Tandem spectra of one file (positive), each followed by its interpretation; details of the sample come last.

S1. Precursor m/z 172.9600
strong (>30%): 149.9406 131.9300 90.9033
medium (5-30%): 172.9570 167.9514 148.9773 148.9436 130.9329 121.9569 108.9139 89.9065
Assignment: Likely inorganic or metal-containing ion. RT = 8.4 min

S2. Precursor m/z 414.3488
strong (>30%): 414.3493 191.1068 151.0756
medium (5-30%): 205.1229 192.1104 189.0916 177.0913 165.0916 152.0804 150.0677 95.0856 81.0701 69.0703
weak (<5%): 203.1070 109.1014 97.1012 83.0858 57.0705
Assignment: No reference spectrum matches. No formula scored well. Small ions: 165.0916 C10H13O2+, 95.0856 C7H11+, 81.0701 C6H9+, 69.0703 C5H9+. RT = 8.5 min

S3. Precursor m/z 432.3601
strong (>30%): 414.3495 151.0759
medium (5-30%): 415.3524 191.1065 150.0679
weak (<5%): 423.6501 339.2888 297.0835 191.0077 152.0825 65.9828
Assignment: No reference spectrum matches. Candidate ion formulas, none certain: C26H46N3O2+ (score 0.52, explains 75%). Top candidate: [M+H]+ of C26H45N3O2. Assuming C26H46N3O2+: fragment formulas: 414.3495 C26H44N3O+, 191.1065 C12H15O2+, 152.0825 C7H10N3O+, 151.0759 C9H11O2+. Precursor loses H2O to 414.3495. RT = 8.5 min

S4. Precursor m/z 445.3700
strong (>30%): 428.3635 [C29H48O2+•] 165.0914 [C10H13O2+]
medium (5-30%): 427.3578 [C29H47O2+] 175.1120 [C12H15O+] 164.0839 163.1117 [C11H15O+] 149.0969 [C10H13O+] 83.0858 [C6H11+] 69.0702 [C5H9+]
weak (<5%): 205.1224 [C13H17O2+] 203.1070 [C13H15O2+] 97.1016 [C7H13+] 95.0855 [C7H11+] 83.0259 59.0495
Assignment: C29H49O3+; most likely C29H48O3 as [M+H]+. No structure assigned. Likely class: Prenol lipids. RT = 8.7 min.
Chance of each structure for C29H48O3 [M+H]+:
- Cc1c(C)c2c(c(C)c1O)CC(=O)C(C)(CCCC(C)CCCC(C)CCCC(C)C)O2 17%
- Cc1c(C)c2c(c(C)c1O)CCC(C)(CCCC(C)CCCC(C)CCCC1(C)CO1)O2 (in silico) 6%
- other 77%

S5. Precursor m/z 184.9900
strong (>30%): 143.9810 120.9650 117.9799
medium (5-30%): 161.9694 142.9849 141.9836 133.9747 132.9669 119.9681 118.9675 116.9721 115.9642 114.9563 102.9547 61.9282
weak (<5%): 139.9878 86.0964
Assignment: Likely inorganic or metal-containing ion. RT = 8.6 min

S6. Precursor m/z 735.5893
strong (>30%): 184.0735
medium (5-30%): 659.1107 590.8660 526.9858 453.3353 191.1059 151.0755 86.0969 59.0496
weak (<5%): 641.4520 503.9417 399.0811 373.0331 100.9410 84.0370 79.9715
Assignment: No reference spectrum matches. No formula scored well. Small ions: 86.0969 C5H12N+, 59.0496 C3H7O+. RT = 8.4 min

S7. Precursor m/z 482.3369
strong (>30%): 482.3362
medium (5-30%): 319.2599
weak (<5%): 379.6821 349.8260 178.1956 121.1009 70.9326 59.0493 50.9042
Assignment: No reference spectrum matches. No formula scored well. Small ions: 121.1009 C9H13+, 59.0493 C3H7O+. RT = 8.5 min

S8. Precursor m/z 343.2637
strong (>30%): 343.2638 [C23H35O2+ precursor]
medium (5-30%): 311.2369 [C22H31O+] 293.2268 [C22H29+] 187.1483 [C14H19+] 175.1483 [C13H19+] 173.1328 [C13H17+] 161.1329 [C12H17+] 159.1173 [C12H15+] 147.1172 [C11H15+] 145.1015 [C11H13+] 135.1169 [C10H15+] 133.1013 [C10H13+] 131.0858 [C10H11+] 121.1013 [C9H13+] 119.0859 [C9H11+] 107.0857 [C8H11+] 95.0856 [C7H11+] 81.0701 [C6H9+]
Assignment: Tentatively the lipid FA 22:6 methyl ester (C23H34O2, [M+H]+). RT = 8.6 min

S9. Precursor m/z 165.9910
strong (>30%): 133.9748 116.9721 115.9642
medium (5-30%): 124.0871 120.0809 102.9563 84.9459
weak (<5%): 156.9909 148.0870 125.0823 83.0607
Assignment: Likely inorganic or metal-containing ion. RT = 8.5 min

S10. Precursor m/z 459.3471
strong (>30%): 165.0912 [C10H13O2+]
medium (5-30%): 205.1229 [C13H17O2+] 191.1064 [C12H15O2+] 149.0961 [C10H13O+] 117.9599 95.0860 [C7H11+] 69.0702 [C5H9+]
weak (<5%): 441.3308 414.3485 365.3020 203.1446 177.0914 [C11H13O2+] 163.1120 121.1013 [C9H13+] 109.1015 107.0861 97.1013 83.0857
Assignment: C29H47O4+; most likely C29H46O4 as [M+H]+. No structure assigned. Likely class: Prenol lipids. RT = 8.4 min.
Chance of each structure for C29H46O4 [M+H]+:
- CC(=CCCC(C)CCCC(C)CCCC1(C)CCc2c(C)c(O)c(C)c(C)c2O1)C(=O)O (in silico) 9%
- Cc1c(C)c2c(c(C=O)c1O)CCC(C)(C(=O)CCC(C)CCCC(C)CCCC(C)C)O2 7%
- Cc1c(C)c2c(c(C)c1OCCCCC(=O)O)CCC(C)(C=CCC(C)CCCC(C)C)O2 4%
- other 80%

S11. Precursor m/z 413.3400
strong (>30%): 191.1072 [C12H15O2+] 151.0755 [C9H11O2+]
medium (5-30%): 413.3366 205.1229 [C13H17O2+] 189.0904 [C12H13O2+] 177.0913 [C11H13O2+] 165.0914 [C10H13O2+] 159.1166 [C12H15+] 112.9998 83.0857 [C6H11+] 69.0702 [C5H9+] 57.0703 [C4H9+]
weak (<5%): 386.1532 137.1327 [C10H17+] 111.1170 [C8H15+] 109.1020 [C8H13+] 97.1014 [C7H13+] 81.0703 [C6H9+]
Assignment: [M+H]+ of C28H44O2; a weak lead is CC(C)=CCCC(C)CCCC(C)=CCCC1(C)CCc2cc(O)c(C)c(C)c2O1 or something close to it. RT = 8.5 min.
Chance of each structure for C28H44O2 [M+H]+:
- CC(C)=CCCC(C)CCCC(C)=CCCC1(C)CCc2cc(O)c(C)c(C)c2O1 26%
- CC(=CCCC1(C)CCc2c(C)c(O)cc(C)c2O1)CCC=C(C)CCCC(C)C 20%
- C=CC(C(C)CCC=C(C)CCCC(C)C)C1(C)CCc2c(C)c(O)cc(C)c2O1 3%
- other 51%

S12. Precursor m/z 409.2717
strong (>30%): 169.0263 [C4H10O5P+] 113.0000 [CH6O4P+]
medium (5-30%): 97.1015 [C7H13+] 85.1014 [C6H13+] 83.0859 [C6H11+] 71.0860 [C5H11+] 69.0702 [C5H9+] 57.0704 [C4H9+] 57.0341 [C3H5O+]
weak (<5%): 111.1172 109.1015 95.0859 [C7H11+] 55.0549
Assignment: C20H42O6P+; most likely C20H41O6P as [M+H]+. No structure assigned. RT = 8.6 min.
Chance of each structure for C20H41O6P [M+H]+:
- CCCCCCCCCCCCCCCC1OCC(COP(=O)(O)OC)O1 (in silico) 19%
- other 81%

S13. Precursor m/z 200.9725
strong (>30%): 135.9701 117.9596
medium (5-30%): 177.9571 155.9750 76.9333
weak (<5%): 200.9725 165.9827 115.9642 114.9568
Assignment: Likely inorganic or metal-containing ion. RT = 8.5 min

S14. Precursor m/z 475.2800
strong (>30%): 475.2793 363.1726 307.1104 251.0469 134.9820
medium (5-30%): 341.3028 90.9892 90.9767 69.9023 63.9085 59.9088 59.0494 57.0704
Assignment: Best ion formula, uncertain: C22H45NaO7P+. RT = 8.4 min

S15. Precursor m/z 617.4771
strong (>30%): 321.2401 [C18H34NaO3+] 319.2251 [C18H32NaO3+]
medium (5-30%): 336.1716 320.2300 317.8212 190.9612 109.0653 [C7H9O+] 59.0495 [C3H7O+]
Assignment: C36H66NaO6+; most likely C36H66O6 as [M+Na]+. No structure assigned. RT = 8.4 min

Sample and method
Species: Mus musculus
Acquired on: Q Exactive
Study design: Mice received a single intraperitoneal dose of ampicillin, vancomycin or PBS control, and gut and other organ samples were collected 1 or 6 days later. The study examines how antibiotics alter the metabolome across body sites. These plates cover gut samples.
Sample: material: colon; extract: methanol-water (1:1); method: reverse phase C18, positive ESI, Q Exactive
Data set: ABX 3D Mouse Plates 1-16
Tags: 3DMouse
